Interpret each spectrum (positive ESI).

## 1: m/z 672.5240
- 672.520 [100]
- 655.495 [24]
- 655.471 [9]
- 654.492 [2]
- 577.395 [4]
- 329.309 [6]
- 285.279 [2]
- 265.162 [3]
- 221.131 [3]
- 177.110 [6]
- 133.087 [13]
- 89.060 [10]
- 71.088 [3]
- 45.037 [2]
Fragments with one fitting formula: 133.087 C6H13O3+, 89.060 C4H9O2+. Possible markers: 133.087 (polyethylene glycol unit), 89.060 (polyethylene glycol unit). Retention time: 517 s.

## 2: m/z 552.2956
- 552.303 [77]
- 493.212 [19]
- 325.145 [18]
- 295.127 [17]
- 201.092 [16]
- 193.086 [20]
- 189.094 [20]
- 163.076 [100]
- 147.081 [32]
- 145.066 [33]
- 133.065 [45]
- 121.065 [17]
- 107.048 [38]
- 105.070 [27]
Fragments with one fitting formula: 105.070 C8H9+. Retention time: 517 s.

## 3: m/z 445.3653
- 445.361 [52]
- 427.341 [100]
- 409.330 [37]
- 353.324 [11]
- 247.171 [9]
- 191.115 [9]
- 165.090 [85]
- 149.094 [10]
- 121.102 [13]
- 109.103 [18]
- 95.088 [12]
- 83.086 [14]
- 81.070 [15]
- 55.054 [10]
Fragments with one fitting formula: 121.102 C9H13+, 83.086 C6H11+, 81.070 C6H9+, 55.054 C4H7+. Retention time: 513 s.

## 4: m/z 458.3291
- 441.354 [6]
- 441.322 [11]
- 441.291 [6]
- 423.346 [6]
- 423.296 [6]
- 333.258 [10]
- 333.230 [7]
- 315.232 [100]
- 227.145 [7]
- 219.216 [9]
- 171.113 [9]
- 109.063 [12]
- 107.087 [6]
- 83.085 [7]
Likely formula C28H40O4 ([M+NH4]+, ion C28H44NO4+). This scan alone may not settle the call. Retention time: 516 s.
Ranked candidates for C28H40O4 [M+NH4]+: Jiangxienone, CC(C)C(C)C=CC(C)C1CCC2C(=CC(=O)OC3(C)CCC=CC3=O)C(=O)CCC21C (0.40); none of these (0.60)
Fragment ions: 441.322: C28H43NO3+•; 333.258: C25H33+ (C3H11NO4 lost); 315.232: C21H31O2+ (C7H13NO2 lost); 227.145: C16H19O+; 107.087: C8H11+; 83.085: C6H11+

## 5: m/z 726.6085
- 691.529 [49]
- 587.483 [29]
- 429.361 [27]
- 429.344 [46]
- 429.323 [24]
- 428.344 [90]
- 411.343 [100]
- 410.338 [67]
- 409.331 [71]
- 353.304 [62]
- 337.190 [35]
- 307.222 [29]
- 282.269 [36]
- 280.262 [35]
No annotation. Retention time: 510 s.

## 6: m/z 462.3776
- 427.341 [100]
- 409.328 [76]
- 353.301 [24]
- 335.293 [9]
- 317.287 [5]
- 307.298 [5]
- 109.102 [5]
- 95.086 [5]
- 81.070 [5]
Likely the lipid MG 22:1;O2 (C25H48O6, [M+NH4]+). Retention time: 510 s.

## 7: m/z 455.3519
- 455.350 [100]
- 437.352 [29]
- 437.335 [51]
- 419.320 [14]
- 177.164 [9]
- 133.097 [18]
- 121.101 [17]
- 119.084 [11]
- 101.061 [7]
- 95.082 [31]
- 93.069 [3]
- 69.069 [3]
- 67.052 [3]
Composition C30H47O3+; not identified further. Retention time: 514 s.

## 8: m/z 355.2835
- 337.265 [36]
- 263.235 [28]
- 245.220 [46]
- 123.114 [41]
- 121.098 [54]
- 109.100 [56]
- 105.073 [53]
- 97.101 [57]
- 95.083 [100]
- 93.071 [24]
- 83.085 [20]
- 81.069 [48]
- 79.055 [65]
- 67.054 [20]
Fragments with one fitting formula: 97.101 C7H13+, 83.085 C6H11+, 81.069 C6H9+. Retention time: 507 s.

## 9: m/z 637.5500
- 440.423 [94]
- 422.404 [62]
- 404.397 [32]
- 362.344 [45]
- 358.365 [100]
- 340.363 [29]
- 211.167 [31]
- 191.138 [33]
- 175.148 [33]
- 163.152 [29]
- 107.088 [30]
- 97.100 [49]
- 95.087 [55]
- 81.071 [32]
Best ion formula, uncertain: C38H73N2O5+. Retention time: 507 s.

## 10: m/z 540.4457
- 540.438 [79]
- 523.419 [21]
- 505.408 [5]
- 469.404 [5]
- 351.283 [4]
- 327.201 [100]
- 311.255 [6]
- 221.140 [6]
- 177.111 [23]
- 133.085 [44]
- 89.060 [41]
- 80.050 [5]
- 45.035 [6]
Mass differences fit NH3 to 523.419. Fragments with one fitting formula: 89.060 C4H9O2+, 80.050 C5H6N+. Possible markers: 89.060 (polyethylene glycol unit). Retention time: 514 s.

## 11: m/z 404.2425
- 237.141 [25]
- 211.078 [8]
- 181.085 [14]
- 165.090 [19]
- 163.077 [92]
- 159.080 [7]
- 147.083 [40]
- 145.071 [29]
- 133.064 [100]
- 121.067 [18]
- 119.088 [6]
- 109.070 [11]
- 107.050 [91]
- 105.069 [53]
Composition C23H34NO5+; not identified further. This scan alone may not settle the call. Retention time: 518 s.

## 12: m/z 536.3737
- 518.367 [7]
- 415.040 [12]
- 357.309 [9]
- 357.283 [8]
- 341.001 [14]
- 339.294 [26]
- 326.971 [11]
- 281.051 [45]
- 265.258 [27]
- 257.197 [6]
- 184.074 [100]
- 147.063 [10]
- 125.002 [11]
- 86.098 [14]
Best ion formula, uncertain: C27H55NO7P+. Retention time: 513 s.
Fragment ions: 339.294: C24H37N+•; 184.074: C5H15NO4P+

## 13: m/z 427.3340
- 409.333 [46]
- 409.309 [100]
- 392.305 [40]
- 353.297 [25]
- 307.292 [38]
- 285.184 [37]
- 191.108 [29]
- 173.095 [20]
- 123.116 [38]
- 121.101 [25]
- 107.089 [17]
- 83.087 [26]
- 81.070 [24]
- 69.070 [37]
Fragments with one fitting formula: 121.101 C9H13+, 83.087 C6H11+, 81.070 C6H9+, 69.070 C5H9+. Retention time: 510 s.

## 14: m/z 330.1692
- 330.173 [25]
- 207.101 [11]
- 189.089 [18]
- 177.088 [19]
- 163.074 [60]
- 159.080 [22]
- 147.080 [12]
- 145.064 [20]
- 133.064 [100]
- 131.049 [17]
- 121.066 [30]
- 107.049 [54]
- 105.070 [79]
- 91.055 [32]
[M+NH4]+ of C19H20O4; a weak lead is c1cc(OCC2CO2)ccc1Cc1ccc(OCC2CO2)cc1 or something close to it. Retention time: 518 s.
Ranked candidates for C19H20O4 [M+NH4]+: c1cc(OCC2CO2)ccc1Cc1ccc(OCC2CO2)cc1 (0.30); c1ccc(OCC2CO2)c(Cc2ccccc2OCC2CO2)c1 (0.12); c1ccc(OCC2CO2)c(Cc2ccc(OCC3CO3)cc2)c1 (0.07); none of these (0.51)
Fragment ions: 330.173: precursor; 207.101: C12H15O3+ (C7H9NO lost); 159.080: C11H11O+ (C8H13NO3 lost); 147.080: C10H11O+ (C9H13NO3 lost); 145.064: C10H9O+ (C9H15NO3 lost); 133.064: C9H9O+ (C10H15NO3 lost); 131.049: C9H7O+ (C10H17NO3 lost); 107.049: C7H7O+; 105.070: C8H9+; 91.055: C7H7+

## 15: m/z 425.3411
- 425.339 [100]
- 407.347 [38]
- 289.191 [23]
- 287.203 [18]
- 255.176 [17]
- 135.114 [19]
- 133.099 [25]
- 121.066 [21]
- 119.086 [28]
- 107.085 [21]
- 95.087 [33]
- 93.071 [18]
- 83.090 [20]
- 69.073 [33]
Fragments with one fitting formula: 121.066 C8H9O+, 119.086 C9H11+, 107.085 C8H11+, 93.071 C7H9+. Retention time: 517 s.

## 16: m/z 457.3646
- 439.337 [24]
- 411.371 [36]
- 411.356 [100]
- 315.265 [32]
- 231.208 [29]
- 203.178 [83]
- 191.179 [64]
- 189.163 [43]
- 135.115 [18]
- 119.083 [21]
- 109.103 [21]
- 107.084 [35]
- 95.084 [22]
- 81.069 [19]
Composition C30H49O3+; not identified further. This scan alone may not settle the call. Retention time: 506 s.

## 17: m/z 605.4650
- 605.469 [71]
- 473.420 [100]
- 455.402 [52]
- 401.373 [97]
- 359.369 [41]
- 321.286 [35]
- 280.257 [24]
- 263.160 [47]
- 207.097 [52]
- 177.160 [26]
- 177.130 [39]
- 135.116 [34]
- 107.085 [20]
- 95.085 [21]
Fragments with one fitting formula: 107.085 C8H11+, 95.085 C7H11+. Retention time: 513 s.

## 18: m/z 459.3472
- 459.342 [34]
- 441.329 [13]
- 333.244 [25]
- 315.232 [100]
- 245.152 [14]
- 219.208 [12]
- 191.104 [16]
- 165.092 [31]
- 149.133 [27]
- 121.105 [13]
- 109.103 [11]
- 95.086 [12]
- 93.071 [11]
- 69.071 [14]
Best ion formula, uncertain: C29H47O4+. This ion alone may not settle the call. Retention time: 505 s.
Fragment ions: 459.342: precursor; 333.244: C21H33O3+ (C8H14O lost); 315.232: C21H31O2+ (C8H16O2 lost); 165.092: C10H13O2+; 149.133: C11H17+; 95.086: C7H11+

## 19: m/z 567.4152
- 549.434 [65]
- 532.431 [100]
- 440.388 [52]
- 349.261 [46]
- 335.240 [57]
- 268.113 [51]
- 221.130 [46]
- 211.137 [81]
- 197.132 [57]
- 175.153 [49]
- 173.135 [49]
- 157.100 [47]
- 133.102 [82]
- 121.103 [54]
Composition C40H55O2+; not identified further. This scan alone may not settle the call. Retention time: 516 s.

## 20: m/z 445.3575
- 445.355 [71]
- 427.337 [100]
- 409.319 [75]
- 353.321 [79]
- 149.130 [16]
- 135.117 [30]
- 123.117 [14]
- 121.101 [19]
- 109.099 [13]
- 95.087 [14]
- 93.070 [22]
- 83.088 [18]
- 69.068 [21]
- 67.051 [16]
Fragments with one fitting formula: 135.117 C10H15+, 123.117 C9H15+, 121.101 C9H13+, 93.070 C7H9+. Retention time: 509 s.

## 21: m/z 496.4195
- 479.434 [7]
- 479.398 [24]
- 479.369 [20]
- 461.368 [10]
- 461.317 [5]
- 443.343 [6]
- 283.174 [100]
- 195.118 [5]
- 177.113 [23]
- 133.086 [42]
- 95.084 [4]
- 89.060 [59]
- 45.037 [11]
Likely formula C26H54O7 ([M+NH4]+, ion C26H58NO7+). Retention time: 517 s.
Ranked candidates for C26H54O7 [M+NH4]+: 3,6,9,12,15,18-Hexaoxadotriacontan-1-ol, CCCCCCCCCCCCCCOCCOCCOCCOCCOCCOCCO (0.30); CCCCCCCCCCCCC(C)OCCOCCOCCOCCOCCOCCO (in silico) (0.07); none of these (0.63)
Fragment ions: 479.398: C26H55O7+ (NH3 lost); 283.174: C12H27O7+

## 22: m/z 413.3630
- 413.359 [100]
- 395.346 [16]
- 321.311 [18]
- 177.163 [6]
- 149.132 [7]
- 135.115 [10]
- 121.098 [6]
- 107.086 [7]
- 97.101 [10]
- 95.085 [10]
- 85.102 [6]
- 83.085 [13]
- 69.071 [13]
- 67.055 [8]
Fragments with one fitting formula: 149.132 C11H17+, 107.086 C8H11+, 97.101 C7H13+, 95.085 C7H11+, 85.102 C6H13+, 83.085 C6H11+, 67.055 C5H7+. Retention time: 515 s.

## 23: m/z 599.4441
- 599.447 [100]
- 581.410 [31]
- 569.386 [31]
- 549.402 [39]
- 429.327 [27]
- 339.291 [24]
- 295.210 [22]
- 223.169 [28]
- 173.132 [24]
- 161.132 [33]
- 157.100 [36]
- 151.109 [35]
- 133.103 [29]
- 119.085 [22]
Best ion formula, uncertain: C41H59O3+. This scan alone may not settle the call. Retention time: 511 s.

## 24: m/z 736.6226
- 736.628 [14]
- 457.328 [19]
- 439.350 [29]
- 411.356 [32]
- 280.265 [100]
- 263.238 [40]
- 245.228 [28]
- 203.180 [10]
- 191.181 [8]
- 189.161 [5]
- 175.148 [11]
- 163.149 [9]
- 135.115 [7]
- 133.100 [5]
Fragments with one fitting formula: 163.149 C12H19+. Retention time: 506 s.

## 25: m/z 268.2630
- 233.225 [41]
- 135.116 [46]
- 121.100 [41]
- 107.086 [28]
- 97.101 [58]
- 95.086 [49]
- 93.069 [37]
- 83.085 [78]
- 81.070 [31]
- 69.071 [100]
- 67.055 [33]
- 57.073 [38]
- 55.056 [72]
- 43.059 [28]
Composition C17H34NO+; not identified further. Retention time: 509 s.

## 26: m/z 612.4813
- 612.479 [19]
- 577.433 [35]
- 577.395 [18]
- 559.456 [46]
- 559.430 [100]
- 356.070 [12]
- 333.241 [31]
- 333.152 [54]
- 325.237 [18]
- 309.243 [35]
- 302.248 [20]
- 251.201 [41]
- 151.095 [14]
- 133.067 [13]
Best ion formula, uncertain: C35H66NO7+. Retention time: 510 s.

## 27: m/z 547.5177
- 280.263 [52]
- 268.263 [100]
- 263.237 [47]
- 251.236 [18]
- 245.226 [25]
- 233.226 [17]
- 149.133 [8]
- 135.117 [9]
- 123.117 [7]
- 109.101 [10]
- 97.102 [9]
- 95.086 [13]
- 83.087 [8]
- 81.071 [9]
Tentative formulas, best first: C35H67N2O2+, score 0.54. If C35H67N2O2+: peaks explained: 280.263 C18H34NO+, 268.263 C17H34NO+, 263.237 C18H31O+, 251.236 C17H31O+, 245.226 C18H29+, 233.226 C17H29+, 149.133 C11H17+, 135.117 C10H15+, 123.117 C9H15+, 109.101 C8H13+, 97.102 C7H13+, 95.086 C7H11+, 83.087 C6H11+, 81.071 C6H9+. Retention time: 508 s.

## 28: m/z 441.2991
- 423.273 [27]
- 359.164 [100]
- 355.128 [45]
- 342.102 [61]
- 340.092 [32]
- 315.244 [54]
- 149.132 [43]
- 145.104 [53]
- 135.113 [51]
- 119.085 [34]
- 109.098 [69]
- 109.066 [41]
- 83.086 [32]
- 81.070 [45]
Fragments with one fitting formula: 135.113 C5H15N2O2+, 109.066 C7H9O+, 83.086 C6H11+, 81.070 C6H9+. Retention time: 518 s.

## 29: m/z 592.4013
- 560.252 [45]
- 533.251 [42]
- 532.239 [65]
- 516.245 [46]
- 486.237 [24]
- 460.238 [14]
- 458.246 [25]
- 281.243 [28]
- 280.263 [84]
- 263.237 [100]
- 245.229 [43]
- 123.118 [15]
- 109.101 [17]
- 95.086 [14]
Fragments with one fitting formula: 123.118 C9H15+, 109.101 C8H13+, 95.086 C7H11+. Retention time: 504 s.

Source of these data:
Source given for the study: unidentified soil organisms
Mass spectrometer: TripleTOF 5600
Material: soil
Method: positive mode, TripleTOF 5600
Title: Nitrogen deposition soil samples
